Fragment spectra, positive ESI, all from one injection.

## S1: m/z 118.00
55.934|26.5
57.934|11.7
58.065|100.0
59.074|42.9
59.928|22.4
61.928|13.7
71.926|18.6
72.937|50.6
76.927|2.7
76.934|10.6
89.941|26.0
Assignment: Likely inorganic or metal-containing ion. Eluted at 771 s.

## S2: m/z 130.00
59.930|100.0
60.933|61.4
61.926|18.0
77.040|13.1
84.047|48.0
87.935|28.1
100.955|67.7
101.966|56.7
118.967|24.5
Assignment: Likely inorganic or metal-containing ion. Eluted at 771 s.

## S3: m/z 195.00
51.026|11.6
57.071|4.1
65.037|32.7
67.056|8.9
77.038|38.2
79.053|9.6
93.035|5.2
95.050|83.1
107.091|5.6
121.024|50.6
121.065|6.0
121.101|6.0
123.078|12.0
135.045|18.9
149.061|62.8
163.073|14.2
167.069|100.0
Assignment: Unassigned. Eluted at 771 s.

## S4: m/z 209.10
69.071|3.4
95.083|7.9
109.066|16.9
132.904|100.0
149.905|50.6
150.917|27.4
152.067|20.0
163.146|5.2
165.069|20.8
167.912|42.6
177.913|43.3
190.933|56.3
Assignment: Likely inorganic or metal-containing ion. Eluted at 771 s.

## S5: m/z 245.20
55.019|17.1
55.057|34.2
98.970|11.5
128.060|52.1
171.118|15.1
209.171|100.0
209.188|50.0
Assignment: Likely inorganic or metal-containing ion. This scan alone may not settle the call. Eluted at 771 s.

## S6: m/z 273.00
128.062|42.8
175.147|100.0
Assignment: Likely inorganic or metal-containing ion. This scan alone may not settle the call. Eluted at 772 s.

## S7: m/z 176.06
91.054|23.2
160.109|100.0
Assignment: Likely inorganic or metal-containing ion. This scan alone may not settle the call. Eluted at 772 s.

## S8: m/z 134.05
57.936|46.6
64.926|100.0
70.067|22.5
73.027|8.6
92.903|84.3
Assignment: Likely inorganic or metal-containing ion. Eluted at 773 s.

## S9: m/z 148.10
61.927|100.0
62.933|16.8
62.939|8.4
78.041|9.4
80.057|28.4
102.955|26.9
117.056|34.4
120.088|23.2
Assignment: Likely inorganic or metal-containing ion. This scan alone may not settle the call. Eluted at 773 s.

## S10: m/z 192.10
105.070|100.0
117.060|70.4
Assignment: Likely inorganic or metal-containing ion. This scan alone may not settle the call. Eluted at 773 s.

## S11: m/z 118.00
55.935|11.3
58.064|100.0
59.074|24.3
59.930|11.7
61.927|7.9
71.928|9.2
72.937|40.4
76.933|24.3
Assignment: Likely inorganic or metal-containing ion. Eluted at 773 s.

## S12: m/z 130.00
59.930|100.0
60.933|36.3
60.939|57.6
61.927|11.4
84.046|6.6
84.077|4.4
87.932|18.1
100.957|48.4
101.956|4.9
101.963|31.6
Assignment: Likely inorganic or metal-containing ion. Eluted at 774 s.

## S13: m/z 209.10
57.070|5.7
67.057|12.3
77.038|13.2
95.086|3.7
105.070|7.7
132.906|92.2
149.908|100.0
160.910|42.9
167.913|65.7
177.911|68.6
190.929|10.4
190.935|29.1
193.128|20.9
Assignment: Likely inorganic or metal-containing ion. Eluted at 774 s.

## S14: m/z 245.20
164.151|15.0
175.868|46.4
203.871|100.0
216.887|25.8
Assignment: Likely inorganic or metal-containing ion. This scan alone may not settle the call. Eluted at 774 s.

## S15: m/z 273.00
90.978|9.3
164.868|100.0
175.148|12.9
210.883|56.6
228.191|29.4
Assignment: Likely inorganic or metal-containing ion. This scan alone may not settle the call. Eluted at 774 s.

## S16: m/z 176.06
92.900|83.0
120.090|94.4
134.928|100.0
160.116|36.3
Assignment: Likely inorganic or metal-containing ion. This scan alone may not settle the call. Eluted at 775 s.

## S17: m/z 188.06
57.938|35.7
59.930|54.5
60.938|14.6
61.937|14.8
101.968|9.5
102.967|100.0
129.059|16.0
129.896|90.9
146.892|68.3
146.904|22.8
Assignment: Likely inorganic or metal-containing ion. This scan alone may not settle the call. Eluted at 775 s.

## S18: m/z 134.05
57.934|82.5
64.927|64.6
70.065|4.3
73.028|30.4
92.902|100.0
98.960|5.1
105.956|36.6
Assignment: Likely inorganic or metal-containing ion. Eluted at 775 s.

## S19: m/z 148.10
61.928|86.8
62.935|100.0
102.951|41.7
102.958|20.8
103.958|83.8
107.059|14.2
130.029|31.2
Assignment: Likely inorganic or metal-containing ion. Eluted at 775 s.

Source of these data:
Acquired on: ABI Sciex 5600 TripleTOF
Run type: standard
This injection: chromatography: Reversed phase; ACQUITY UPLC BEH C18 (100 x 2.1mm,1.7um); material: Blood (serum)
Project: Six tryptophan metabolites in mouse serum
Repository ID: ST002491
